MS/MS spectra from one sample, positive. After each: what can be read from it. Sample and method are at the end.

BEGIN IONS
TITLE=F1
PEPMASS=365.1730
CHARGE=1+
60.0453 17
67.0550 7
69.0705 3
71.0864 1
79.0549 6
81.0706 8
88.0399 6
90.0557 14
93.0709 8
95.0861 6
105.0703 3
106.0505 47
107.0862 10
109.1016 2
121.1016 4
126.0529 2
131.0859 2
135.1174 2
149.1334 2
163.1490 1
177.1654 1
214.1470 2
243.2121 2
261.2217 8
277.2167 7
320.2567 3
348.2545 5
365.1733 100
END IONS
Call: Small ions: 121.1016 C9H13+, 107.0862 C8H11+, 106.0505 C3H8NO3+, 105.0703 C8H9+, 95.0861 C7H11+, 93.0709 C7H9+, 90.0557 C3H8NO2+, 88.0399 C3H6NO2+, 81.0706 C6H9+, 79.0549 C6H7+, 69.0705 C5H9+, 67.0550 C5H7+. Retention 20.8 min.

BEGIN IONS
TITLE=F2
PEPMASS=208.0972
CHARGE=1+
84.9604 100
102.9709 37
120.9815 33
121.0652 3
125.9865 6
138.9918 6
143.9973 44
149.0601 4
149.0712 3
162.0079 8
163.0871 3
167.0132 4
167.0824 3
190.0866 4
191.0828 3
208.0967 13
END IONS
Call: Tentative composition C11H14NO3+. This spectrum alone may not be enough to confirm it. Much of the strong signal is not assigned to this ion. Retention 20.8 min.

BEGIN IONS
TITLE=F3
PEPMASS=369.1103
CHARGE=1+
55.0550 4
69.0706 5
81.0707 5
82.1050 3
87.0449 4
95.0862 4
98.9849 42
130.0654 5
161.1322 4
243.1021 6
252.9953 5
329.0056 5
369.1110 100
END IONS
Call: Small ions: 130.0654 C9H8N+, 95.0862 C7H11+, 87.0449 C4H7O2+, 81.0707 C6H9+, 69.0706 C5H9+, 55.0550 C4H7+. Retention 20.8 min.

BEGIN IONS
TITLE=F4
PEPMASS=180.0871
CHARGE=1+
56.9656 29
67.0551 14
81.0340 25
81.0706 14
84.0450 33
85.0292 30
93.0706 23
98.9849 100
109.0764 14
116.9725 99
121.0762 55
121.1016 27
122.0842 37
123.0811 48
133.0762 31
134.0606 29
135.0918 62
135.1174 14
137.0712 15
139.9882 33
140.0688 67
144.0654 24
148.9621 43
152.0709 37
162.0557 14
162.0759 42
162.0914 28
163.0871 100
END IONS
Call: C6H14NO5+; most likely C6H13NO5 as [M+H]+. No structure assigned. Much of the strong signal is not assigned to this ion. Retention 20.9 min.

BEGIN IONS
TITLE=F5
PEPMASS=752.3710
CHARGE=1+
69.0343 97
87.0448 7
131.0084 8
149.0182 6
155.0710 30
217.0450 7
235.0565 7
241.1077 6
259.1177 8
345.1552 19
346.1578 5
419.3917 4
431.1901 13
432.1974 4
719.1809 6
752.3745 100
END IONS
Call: C34H58NO17+; most likely C34H54O17 as [M+NH4]+. No structure assigned. Estimated probability 0.80. Retention 20.9 min.
Assigned peaks: 69.0343 = C4H5O+; 87.0448 = C4H7O2+; 155.0710 = C8H11O3+; 241.1077 = C12H17O5+; 345.1552 = C16H25O8+; 752.3745 = C34H58NO17+ precursor
Possible structures for C34H54O17 [M+NH4]+ (probability): CCOC(=O)CC(C)OC(=O)CC(C)OC(=O)CC(C)OC(=O)CC(C)OC(=O)CC(C)OC(=O)CC(C)OC(=O)CC(C)OC(=O)CC(C)O (in silico): 22%; not listed: 78%

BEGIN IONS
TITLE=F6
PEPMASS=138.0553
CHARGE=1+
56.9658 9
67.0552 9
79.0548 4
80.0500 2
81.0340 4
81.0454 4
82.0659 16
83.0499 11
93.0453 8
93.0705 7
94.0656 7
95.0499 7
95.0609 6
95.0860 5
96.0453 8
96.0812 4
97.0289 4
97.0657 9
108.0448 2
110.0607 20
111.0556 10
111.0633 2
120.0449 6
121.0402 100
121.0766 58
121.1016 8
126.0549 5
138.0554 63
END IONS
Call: Tentative composition C7H8NO2+. Much of the strong signal is not assigned to this ion. Retention 20.9 min.

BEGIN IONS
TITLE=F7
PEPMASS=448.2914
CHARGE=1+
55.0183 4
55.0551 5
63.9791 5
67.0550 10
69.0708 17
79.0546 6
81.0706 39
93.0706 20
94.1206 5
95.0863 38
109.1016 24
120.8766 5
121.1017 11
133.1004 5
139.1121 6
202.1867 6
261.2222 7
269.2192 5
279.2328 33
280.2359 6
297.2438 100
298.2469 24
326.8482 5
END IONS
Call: C22H42NO8+; most likely C22H38O8 as [M+NH4]+. No structure assigned. Estimated probability 0.86. Retention 20.9 min.
Assigned peaks: 55.0551 = C4H7+; 67.0550 = C5H7+; 69.0708 = C5H9+; 79.0546 = C6H7+; 81.0706 = C6H9+; 93.0706 = C7H9+; 95.0863 = C7H11+; 109.1016 = C8H13+; 121.1017 = C9H13+; 139.1121 = C9H15O+; 279.2328 = C18H31O2+; 297.2438 = C18H33O3+

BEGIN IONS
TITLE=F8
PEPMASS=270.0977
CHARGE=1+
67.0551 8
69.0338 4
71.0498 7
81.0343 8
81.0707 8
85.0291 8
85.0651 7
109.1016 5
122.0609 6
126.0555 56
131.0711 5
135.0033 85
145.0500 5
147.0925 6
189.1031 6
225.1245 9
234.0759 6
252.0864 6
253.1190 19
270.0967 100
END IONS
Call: Small ions: 147.0925 C9H11N2+, 131.0711 C6H11O3+, 126.0555 C6H8NO2+, 122.0609 C7H8NO+, 109.1016 C8H13+, 85.0651 C5H9O+, 85.0291 C4H5O2+, 81.0707 C6H9+, 81.0343 C5H5O+, 71.0498 C4H7O+, 67.0551 C5H7+. Retention 20.9 min.

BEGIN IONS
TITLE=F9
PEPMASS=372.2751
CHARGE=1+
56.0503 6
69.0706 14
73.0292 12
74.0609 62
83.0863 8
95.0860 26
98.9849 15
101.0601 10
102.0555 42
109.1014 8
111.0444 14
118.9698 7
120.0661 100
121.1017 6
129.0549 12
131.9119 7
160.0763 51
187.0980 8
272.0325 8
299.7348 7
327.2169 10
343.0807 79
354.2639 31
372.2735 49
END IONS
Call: [M+H]+ of C20H37NO5; a weak lead is (3-oxohexadecanoyl)homoserine, CCCCCCCCCCCCCC(=O)CC(=O)NC(CCO)C(=O)O or something close to it. Estimated probability 0.55. Retention 20.9 min.
Assigned peaks: 56.0503 = C3H6N+; 69.0706 = C5H9+; 73.0292 = C3H5O2+; 74.0609 = C3H8NO+; 83.0863 = C6H11+; 95.0860 = C7H11+; 101.0601 = C5H9O2+; 102.0555 = C4H8NO2+; 109.1014 = C8H13+; 111.0444 = C6H7O2+; 120.0661 = C4H10NO3+; 121.1017 = C9H13+; 129.0549 = C6H9O3+; 160.0763 = C10H10NO+; 187.0980 = C9H15O4+; 372.2735 = C20H38NO5+ precursor

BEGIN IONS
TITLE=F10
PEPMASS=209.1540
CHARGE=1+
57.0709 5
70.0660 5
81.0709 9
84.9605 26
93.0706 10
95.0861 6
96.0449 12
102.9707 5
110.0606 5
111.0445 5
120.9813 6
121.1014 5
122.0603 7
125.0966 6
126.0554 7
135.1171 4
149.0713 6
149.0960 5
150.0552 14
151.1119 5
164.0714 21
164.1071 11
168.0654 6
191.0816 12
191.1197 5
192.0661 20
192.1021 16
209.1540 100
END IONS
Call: Small ions: 135.1171 C10H15+, 125.0966 C8H13O+, 121.1014 C9H13+, 111.0445 C6H7O2+, 95.0861 C7H11+, 93.0706 C7H9+. Retention 20.9 min.

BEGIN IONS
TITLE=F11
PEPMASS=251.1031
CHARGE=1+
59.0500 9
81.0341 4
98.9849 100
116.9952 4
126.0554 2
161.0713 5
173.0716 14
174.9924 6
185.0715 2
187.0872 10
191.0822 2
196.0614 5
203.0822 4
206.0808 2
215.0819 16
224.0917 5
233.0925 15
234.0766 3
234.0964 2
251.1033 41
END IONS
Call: Tentative composition C12H15N2O4+. Much of the strong signal is not assigned to this ion. Retention 21.0 min.

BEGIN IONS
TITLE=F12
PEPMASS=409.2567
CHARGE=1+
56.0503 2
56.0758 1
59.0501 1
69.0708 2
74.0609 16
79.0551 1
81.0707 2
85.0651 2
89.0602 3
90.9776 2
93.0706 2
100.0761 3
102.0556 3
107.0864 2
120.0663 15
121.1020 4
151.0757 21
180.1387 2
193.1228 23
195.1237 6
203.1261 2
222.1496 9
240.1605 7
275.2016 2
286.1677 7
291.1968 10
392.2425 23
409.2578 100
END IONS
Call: Small ions: 121.1020 C9H13+, 120.0663 C4H10NO3+, 107.0864 C8H11+, 102.0556 C4H8NO2+, 100.0761 C5H10NO+, 93.0706 C7H9+, 89.0602 C4H9O2+, 85.0651 C5H9O+, 81.0707 C6H9+, 79.0551 C6H7+, 74.0609 C3H8NO+, 69.0708 C5H9+. Retention 21.0 min.

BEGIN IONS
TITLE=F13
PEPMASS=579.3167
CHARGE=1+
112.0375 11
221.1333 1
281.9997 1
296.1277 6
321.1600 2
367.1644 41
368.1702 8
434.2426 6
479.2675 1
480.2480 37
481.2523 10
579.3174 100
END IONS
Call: Tentative composition C30H44N4NaO6+. Estimated probability 0.61. Retention 21.0 min.
Assigned peaks: 112.0375 = C3H7NNaO2+; 296.1277 = C16H19NNaO3+; 321.1600 = C18H22N2NaO2+; 434.2426 = C24H33N3NaO3+; 480.2480 = C25H35N3NaO5+ loss of C5H9NO; 579.3174 = C30H44N4NaO6+ precursor
Possible structures for C30H44N4O6 [M+Na]+ (probability): Turnagainolide B, CCC(C)C1NC(=O)C(C)NC(=O)C(C(C)C)NC(=O)CC(C=Cc2ccccc2)OC(=O)C(C(C)C)NC1=O: 30%; not listed: 70%

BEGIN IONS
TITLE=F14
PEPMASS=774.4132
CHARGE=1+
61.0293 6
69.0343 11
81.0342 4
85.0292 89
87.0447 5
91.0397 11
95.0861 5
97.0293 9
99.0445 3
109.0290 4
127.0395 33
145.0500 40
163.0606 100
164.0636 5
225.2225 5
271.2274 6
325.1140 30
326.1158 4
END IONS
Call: C34H64NO18+; most likely C34H60O18 as [M+NH4]+. No structure assigned. Estimated probability 0.88. Retention 21.0 min.
Assigned peaks: 61.0293 = C2H5O2+; 69.0343 = C4H5O+; 81.0342 = C5H5O+; 85.0292 = C4H5O2+; 87.0447 = C4H7O2+; 91.0397 = C3H7O3+; 95.0861 = C7H11+; 97.0293 = C5H5O2+; 127.0395 = C6H7O3+; 145.0500 = C6H9O4+; 163.0606 = C6H11O5+; 225.2225 = C15H29O+; 271.2274 = C16H31O3+; 325.1140 = C12H21O10+

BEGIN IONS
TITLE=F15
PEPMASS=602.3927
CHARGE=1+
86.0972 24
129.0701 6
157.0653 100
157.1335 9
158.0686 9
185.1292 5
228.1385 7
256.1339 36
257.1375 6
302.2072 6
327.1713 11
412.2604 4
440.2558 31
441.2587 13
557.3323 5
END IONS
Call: Small ions: 157.0653 C11H9O+, 129.0701 C10H9+, 86.0972 C5H12N+. Retention 21.0 min.

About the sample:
Source: Cyrtopodium glutiniferum
MS platform: Q Exactive Plus
Preparation in this study: Orchid extracts analysed on a Q Exactive Plus mass spectrometer.
Study: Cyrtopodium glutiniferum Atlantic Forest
